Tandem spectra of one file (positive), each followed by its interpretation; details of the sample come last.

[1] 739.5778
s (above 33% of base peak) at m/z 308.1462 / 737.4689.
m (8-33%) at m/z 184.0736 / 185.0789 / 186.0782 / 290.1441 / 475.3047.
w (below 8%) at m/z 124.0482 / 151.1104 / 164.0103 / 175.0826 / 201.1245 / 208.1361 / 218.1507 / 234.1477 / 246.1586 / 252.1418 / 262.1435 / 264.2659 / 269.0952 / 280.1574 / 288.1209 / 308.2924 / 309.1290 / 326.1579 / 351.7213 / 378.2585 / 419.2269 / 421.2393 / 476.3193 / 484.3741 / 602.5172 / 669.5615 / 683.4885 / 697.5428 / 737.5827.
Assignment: Ion formula probably C40H80N2NaO8+. Another ion of the same compound would help confirm this. RT 679 s.

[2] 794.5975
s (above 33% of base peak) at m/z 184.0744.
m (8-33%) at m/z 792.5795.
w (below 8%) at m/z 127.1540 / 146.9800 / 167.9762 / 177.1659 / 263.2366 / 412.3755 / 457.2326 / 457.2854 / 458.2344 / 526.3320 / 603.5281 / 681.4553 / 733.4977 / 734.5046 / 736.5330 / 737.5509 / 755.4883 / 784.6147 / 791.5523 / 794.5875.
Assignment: Ion formula probably C46H83NO7P+. What was isolated is the M+2 isotope of that ion. RT 679 s.

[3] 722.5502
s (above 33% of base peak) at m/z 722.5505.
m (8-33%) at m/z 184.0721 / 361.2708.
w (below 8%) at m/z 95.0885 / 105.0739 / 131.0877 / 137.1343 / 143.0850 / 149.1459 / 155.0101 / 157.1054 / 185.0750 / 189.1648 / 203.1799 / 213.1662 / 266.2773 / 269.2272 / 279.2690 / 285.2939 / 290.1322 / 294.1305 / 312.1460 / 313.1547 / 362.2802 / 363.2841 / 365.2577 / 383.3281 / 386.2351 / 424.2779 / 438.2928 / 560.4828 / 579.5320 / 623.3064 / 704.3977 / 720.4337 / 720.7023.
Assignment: By mass alone: 143.0850 C11H11+. No formula scored well. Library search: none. RT 667 s.

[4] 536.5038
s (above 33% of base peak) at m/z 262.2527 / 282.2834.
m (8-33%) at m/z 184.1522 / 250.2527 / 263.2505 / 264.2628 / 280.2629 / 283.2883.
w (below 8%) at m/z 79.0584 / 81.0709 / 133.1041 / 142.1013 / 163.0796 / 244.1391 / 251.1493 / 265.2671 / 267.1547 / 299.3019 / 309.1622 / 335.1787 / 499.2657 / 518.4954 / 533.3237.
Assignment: A weak lead: Cer 34:2;O2, C34H65NO3, [M+H]+. RT 687 s.
Peak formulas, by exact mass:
250.2527 C17H32N+
262.2527 C18H32N+
280.2629 C18H34NO+

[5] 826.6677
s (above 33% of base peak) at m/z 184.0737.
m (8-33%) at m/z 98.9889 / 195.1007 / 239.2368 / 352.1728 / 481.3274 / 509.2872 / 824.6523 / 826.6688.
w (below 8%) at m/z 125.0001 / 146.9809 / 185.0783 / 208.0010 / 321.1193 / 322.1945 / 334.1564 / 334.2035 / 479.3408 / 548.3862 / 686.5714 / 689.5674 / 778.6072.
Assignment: A weak lead: PC O-40:3, C48H92NO7P, [M+H]+. RT 669 s.
Peak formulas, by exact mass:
125.0001 C2H6O4P+
184.0737 C5H15NO4P+
195.1007 C11H15O3+
208.0010 C5H7NO6P+
239.2368 C16H31O+
481.3274 C24H50O7P+
778.6072 C46H85NO6P+ loss of C2H8O
826.6688 precursor

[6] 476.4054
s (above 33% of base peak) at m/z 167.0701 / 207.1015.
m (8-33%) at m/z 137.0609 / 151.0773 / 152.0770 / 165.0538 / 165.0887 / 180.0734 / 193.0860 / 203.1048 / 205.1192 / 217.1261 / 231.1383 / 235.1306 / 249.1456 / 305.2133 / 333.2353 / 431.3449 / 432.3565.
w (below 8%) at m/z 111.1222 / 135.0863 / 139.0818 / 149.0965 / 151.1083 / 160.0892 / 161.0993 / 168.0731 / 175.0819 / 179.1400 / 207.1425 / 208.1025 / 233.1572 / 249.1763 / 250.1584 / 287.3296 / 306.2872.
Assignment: Ion formula probably C30H54NO3+. This scan alone may not settle the call. RT 660 s.
Peak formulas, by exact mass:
149.0965 C10H13O+
165.0538 C9H9O3+
167.0701 C9H11O3+
193.0860 C11H13O3+
207.1015 C12H15O3+
231.1383 C15H19O2+
432.3565 C28H48O3+•

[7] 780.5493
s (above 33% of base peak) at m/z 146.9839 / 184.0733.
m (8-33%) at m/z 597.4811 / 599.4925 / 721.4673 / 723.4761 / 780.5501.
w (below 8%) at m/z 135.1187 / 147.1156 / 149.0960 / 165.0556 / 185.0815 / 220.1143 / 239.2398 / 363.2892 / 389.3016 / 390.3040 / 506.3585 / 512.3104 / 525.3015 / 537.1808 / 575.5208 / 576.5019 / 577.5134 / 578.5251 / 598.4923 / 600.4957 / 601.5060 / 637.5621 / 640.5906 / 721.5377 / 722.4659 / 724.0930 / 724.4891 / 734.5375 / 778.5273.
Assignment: Ion formula probably C42H80NNaO8P+. Likely class: Glycerophospholipids. RT 678 s.
Peak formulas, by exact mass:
146.9839 C4H4O4P+
389.3016 C23H42NaO3+
723.4761 C38H71NNaO8P+•
724.4891 C38H72NNaO8P+ loss of C4H8
780.5501 precursor

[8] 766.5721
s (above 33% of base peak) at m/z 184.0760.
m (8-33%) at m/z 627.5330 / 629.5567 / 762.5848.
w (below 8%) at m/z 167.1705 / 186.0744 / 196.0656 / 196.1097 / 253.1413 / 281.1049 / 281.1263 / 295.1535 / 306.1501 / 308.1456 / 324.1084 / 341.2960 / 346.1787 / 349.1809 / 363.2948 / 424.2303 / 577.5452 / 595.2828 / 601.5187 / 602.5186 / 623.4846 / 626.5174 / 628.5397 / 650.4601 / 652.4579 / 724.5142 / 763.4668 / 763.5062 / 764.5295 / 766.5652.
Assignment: Ion formula probably C44H81NO7P+. Likely class: Glycerophospholipids. RT 689 s.
Peak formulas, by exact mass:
184.0760 C12H10NO+
196.1097 C7H19NO3P+
253.1413 C14H21O4+
601.5187 C39H69O4+
627.5330 C41H71O4+
628.5397 C37H75NO4P+
766.5652 precursor

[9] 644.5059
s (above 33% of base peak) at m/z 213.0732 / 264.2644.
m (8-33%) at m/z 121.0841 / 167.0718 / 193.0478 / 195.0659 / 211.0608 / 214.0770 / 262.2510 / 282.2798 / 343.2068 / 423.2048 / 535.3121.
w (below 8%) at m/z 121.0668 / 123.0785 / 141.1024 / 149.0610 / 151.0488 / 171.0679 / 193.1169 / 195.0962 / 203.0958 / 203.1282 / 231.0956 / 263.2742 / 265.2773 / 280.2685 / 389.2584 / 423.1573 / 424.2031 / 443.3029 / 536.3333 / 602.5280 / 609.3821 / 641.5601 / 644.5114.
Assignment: Ion formula probably C36H70NO8+. This scan alone may not settle the call. Much of the strong signal is not assigned to this ion. RT 674 s.

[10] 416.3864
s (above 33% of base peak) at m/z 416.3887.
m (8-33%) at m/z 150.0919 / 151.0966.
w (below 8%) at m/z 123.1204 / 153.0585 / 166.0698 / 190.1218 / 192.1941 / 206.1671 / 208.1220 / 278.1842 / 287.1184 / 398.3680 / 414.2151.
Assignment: Ion formula probably C28H50NO+. RT 663 s.

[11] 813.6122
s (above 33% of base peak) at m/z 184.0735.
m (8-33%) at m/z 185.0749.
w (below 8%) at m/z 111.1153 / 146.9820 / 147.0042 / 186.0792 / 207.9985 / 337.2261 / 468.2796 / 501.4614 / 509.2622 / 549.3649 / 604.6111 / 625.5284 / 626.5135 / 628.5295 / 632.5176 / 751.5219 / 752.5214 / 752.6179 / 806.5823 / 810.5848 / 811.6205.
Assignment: A weak lead: PC 38:3, C46H86NO8P, [M+H]+. What was isolated is the M+1 isotope of that ion. RT 679 s.

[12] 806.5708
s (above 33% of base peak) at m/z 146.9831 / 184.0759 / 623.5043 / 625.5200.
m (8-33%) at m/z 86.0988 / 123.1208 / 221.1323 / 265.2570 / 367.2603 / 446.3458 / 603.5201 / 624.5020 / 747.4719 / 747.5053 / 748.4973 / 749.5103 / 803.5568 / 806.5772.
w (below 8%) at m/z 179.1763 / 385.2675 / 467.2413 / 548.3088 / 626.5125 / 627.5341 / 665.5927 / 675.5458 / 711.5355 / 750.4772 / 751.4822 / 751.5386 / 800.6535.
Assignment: Likely formula C46H80NO8P ([M+H]+, ion C46H81NO8P+). This scan alone may not settle the call. RT 688 s.
Peak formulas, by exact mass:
146.9831 C4H4O4P+
184.0759 C12H10NO+
221.1323 C17H17+
627.5341 C41H71O4+
675.5458 C42H76O4P+
749.5103 C43H74O8P+ loss of C3H7N

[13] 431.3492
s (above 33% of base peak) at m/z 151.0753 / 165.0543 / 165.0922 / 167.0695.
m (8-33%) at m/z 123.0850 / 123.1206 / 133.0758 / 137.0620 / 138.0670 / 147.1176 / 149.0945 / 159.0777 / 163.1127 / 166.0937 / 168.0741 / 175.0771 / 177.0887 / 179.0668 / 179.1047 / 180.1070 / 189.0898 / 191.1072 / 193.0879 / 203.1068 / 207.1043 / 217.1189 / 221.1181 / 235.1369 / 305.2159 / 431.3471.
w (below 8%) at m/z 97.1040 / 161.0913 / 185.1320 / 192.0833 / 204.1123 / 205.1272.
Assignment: Ion formula probably C28H47O3+. This scan alone may not settle the call. RT 660 s.
Peak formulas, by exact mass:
151.0753 C9H11O2+
165.0543 C9H9O3+
167.0695 C9H11O3+
185.1320 C14H17+
189.0898 C12H13O2+
191.1072 C12H15O2+
203.1068 C13H15O2+
431.3471 precursor

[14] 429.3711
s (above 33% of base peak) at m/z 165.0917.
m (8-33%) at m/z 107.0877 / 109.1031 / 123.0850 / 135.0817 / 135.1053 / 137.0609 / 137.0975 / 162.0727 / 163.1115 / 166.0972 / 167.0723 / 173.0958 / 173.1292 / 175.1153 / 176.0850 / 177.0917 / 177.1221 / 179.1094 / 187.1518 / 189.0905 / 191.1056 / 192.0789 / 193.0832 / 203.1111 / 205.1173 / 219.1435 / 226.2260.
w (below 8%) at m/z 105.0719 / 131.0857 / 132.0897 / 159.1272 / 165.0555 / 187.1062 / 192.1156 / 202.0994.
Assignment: The ion is C29H49O2+. RT 663 s.

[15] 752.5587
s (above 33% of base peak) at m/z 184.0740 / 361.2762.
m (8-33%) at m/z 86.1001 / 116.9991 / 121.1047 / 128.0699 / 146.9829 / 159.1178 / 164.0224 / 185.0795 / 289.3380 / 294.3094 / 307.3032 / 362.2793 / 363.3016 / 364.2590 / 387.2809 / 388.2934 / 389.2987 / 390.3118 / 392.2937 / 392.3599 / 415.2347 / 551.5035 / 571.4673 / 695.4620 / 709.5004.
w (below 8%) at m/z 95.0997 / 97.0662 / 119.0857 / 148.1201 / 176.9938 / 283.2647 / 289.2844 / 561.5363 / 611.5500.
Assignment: Ion formula probably C43H79NO7P+. RT 649 s.

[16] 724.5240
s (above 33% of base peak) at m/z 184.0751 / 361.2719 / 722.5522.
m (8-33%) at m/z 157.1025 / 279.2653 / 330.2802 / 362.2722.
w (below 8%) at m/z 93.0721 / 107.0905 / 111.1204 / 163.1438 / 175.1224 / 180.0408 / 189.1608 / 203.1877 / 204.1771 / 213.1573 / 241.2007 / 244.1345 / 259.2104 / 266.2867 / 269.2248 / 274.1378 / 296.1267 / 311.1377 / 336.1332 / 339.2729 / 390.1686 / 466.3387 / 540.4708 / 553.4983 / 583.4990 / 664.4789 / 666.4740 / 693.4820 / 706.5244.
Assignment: Ion formula probably C41H75NO7P+. Likely class: Glycerophospholipids. RT 664 s.
Peak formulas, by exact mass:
180.0408 C5H11NO4P+
184.0751 C12H10NO+
269.2248 C20H29+
296.1267 C18H18NO3+
336.1332 C17H23NO4P+
361.2719 C23H37O3+
553.4983 C38H65O2+
693.4820 C40H70O7P+ loss of CH5N

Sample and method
Species: Homo sapiens
Acquired on: maXis
Study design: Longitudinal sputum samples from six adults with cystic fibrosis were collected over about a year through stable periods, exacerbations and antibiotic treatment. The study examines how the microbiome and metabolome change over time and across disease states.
Preparation in this study: Sputum extracted with ethyl acetate then methanol, diluted in methanol with ampicillin internal standard; Bruker maXis Impact II LC-MS/MS, Kinetex C18 UPLC column, 14 min water-acetonitrile gradient.
Material: sputum
Extract: ethyl acetate and methanol
Clinical group: cystic fibrosis
Method: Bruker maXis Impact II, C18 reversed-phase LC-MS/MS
Title: Longitudinal CF Sputum Samples
Tags: Cystic Fibrosis
